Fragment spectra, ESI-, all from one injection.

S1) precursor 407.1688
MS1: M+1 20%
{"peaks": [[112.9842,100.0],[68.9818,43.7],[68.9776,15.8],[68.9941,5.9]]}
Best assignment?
Composition C19H26F3O6-; not identified further. Another ion of the same compound would help confirm this. RT = 2046 s Energy setting: 21.5.

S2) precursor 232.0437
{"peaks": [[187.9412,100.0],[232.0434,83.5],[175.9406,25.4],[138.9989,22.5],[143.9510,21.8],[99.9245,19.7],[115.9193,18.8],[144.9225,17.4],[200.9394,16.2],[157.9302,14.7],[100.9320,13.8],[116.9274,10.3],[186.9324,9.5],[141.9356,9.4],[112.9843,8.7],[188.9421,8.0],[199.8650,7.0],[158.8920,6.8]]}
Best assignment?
Likely inorganic or metal-containing ion. Estimated probability 0.80. The spectrum may be mixed. RT = 2051 s Energy setting: 21.5.

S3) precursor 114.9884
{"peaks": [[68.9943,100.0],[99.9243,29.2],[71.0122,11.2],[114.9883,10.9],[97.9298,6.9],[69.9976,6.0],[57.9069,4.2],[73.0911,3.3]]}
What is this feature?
Likely inorganic or metal-containing ion. A better scan would help confirm this. Estimated probability 0.78. RT = 2051 s Energy setting: 21.5.

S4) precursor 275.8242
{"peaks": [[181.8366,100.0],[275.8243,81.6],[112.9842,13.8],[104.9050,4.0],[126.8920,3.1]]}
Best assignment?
Likely inorganic or metal-containing ion. Estimated probability 0.65. RT = 2048 s Energy setting: 21.5.

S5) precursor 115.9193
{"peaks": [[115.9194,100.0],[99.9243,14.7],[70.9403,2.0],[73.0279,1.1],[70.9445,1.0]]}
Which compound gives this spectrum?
Likely inorganic or metal-containing ion. A better scan would help confirm this. Estimated probability 0.78. RT = 2055 s Energy setting: 21.5.

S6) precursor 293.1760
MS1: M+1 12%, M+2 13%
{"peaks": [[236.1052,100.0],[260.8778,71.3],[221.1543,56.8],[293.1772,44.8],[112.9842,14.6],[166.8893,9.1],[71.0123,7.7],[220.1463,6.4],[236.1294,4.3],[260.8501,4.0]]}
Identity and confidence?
Likely formula C17H26O4 ([M-H]-, ion C17H25O4-). A better scan would help confirm this. Estimated probability 0.86. RT = 2046 s Energy setting: 21.5.
Fragment ions: 221.1543 C14H21O2- (C3H4O2 lost); 236.1052 C13H16O4-•; 293.1772 C17H25O4- (precursor)

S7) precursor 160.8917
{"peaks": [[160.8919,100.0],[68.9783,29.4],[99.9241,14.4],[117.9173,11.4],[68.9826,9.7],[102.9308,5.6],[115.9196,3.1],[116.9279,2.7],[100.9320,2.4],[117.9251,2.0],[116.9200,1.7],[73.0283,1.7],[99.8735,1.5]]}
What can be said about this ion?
Likely inorganic or metal-containing ion. Estimated probability 0.80. The spectrum may be mixed. RT = 2057 s Energy setting: 21.5.

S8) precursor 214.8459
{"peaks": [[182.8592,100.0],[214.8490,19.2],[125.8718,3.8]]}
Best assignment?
Likely inorganic or metal-containing ion. A better scan would help confirm this. Estimated probability 0.78. The spectrum may be mixed. RT = 2051 s Energy setting: 21.5.

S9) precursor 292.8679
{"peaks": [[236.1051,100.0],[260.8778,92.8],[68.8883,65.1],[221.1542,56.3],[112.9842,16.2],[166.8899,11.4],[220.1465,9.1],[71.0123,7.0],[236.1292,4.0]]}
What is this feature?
Likely inorganic or metal-containing ion. A better scan would help confirm this. Estimated probability 0.78. The spectrum may be mixed. RT = 2048 s Energy setting: 21.5.

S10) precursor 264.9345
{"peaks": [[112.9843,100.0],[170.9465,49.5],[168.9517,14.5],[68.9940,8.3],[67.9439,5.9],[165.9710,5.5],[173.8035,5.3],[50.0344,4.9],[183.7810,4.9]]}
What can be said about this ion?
Likely inorganic or metal-containing ion. Estimated probability 0.80. RT = 2046 s Energy setting: 21.5.

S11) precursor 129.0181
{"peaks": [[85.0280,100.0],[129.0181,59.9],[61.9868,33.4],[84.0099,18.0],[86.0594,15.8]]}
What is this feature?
Likely inorganic or metal-containing ion. A better scan would help confirm this. Estimated probability 0.78. The spectrum may be mixed. RT = 2054 s Energy setting: 21.5.

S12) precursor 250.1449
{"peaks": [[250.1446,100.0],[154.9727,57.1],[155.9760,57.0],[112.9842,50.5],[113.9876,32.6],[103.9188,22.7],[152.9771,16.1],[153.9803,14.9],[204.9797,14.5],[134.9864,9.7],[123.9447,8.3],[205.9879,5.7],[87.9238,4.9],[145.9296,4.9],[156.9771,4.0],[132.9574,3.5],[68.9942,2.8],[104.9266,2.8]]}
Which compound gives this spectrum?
Likely inorganic or metal-containing ion. Estimated probability 0.80. The spectrum may be mixed. RT = 2059 s Energy setting: 21.5.

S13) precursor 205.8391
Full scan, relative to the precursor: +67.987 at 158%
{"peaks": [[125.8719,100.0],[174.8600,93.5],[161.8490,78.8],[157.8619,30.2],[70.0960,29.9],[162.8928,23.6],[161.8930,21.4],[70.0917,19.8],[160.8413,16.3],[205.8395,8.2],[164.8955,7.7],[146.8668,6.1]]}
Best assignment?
Likely inorganic or metal-containing ion. Estimated probability 0.80. RT = 2051 s Energy setting: 21.5.

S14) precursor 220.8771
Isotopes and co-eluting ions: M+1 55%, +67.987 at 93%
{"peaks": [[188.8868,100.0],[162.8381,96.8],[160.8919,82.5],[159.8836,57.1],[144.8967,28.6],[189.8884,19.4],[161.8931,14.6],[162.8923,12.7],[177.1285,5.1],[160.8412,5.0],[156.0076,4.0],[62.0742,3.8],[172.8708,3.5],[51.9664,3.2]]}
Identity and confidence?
Likely inorganic or metal-containing ion. Estimated probability 0.80. RT = 2049 s Energy setting: 21.5.

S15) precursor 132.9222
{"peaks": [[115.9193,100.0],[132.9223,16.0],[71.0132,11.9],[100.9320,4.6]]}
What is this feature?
Likely inorganic or metal-containing ion. A better scan would help confirm this. Estimated probability 0.78. RT = 2046 s Energy setting: 21.5.

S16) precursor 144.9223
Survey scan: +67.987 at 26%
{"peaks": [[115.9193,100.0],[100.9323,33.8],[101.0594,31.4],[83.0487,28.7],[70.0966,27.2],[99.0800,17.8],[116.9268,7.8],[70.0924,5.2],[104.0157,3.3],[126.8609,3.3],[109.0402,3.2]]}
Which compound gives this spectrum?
Likely inorganic or metal-containing ion. Estimated probability 0.80. RT = 2057 s Energy setting: 21.5.

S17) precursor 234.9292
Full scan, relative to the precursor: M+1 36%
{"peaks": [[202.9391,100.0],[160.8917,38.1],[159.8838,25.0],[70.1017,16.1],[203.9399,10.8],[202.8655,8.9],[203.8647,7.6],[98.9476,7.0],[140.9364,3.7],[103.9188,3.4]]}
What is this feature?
Likely inorganic or metal-containing ion. Estimated probability 0.80. RT = 2047 s Energy setting: 21.5.

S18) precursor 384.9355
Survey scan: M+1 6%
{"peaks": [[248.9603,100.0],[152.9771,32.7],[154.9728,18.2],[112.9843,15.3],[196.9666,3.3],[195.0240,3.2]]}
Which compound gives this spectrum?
Likely inorganic or metal-containing ion. Estimated probability 0.80. RT = 2055 s Energy setting: 21.5.

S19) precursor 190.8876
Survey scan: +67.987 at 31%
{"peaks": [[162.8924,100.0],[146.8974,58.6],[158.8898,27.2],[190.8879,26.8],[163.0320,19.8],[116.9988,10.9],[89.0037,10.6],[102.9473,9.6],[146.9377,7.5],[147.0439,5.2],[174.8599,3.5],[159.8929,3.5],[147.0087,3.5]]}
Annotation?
Likely inorganic or metal-containing ion. Estimated probability 0.80. RT = 2048 s Energy setting: 21.5.

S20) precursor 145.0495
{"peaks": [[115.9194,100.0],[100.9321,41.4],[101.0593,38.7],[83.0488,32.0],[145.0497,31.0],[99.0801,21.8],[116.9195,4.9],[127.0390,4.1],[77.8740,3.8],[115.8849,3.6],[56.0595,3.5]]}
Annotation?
Likely inorganic or metal-containing ion. A better scan would help confirm this. Estimated probability 0.78. The spectrum may be mixed. RT = 2055 s Energy setting: 21.5.

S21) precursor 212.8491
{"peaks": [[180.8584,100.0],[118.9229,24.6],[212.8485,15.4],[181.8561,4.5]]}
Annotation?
Likely inorganic or metal-containing ion. Estimated probability 0.80. The spectrum may be mixed. RT = 2049 s Energy setting: 21.5.

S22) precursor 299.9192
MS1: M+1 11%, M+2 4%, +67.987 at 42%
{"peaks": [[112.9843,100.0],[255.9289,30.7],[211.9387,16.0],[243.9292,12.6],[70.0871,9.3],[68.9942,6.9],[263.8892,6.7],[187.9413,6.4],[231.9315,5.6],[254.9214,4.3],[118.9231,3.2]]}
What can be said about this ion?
Likely inorganic or metal-containing ion. Estimated probability 0.80. RT = 2052 s Energy setting: 21.5.

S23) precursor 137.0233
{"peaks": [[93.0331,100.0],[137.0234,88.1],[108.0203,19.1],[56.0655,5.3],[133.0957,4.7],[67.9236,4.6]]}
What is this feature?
Precursor loses CO2 to 93.0331. RT = 2056 s Energy setting: 21.5.

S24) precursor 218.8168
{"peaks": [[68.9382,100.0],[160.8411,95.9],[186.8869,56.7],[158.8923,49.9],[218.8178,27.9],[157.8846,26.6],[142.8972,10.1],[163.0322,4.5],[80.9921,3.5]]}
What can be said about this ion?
Likely inorganic or metal-containing ion. Estimated probability 0.80. The spectrum may be mixed. RT = 2050 s Energy setting: 21.5.

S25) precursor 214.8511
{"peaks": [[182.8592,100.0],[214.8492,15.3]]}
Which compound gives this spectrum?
Likely inorganic or metal-containing ion. A better scan would help confirm this. Estimated probability 0.78. The spectrum may be mixed. RT = 2051 s Energy setting: 21.5.

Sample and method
Organism: Solanum lycopersicum
Instrument: Thermo Q Exactive Plus Orbitrap
Study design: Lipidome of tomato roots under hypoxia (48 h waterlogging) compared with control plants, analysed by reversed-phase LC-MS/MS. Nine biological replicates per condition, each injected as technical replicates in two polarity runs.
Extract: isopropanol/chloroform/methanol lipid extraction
Method: C30 reversed phase, negative mode
Treatment: hypoxia (48 h waterlogging)
Material: roots
Strain: Moneymaker
Data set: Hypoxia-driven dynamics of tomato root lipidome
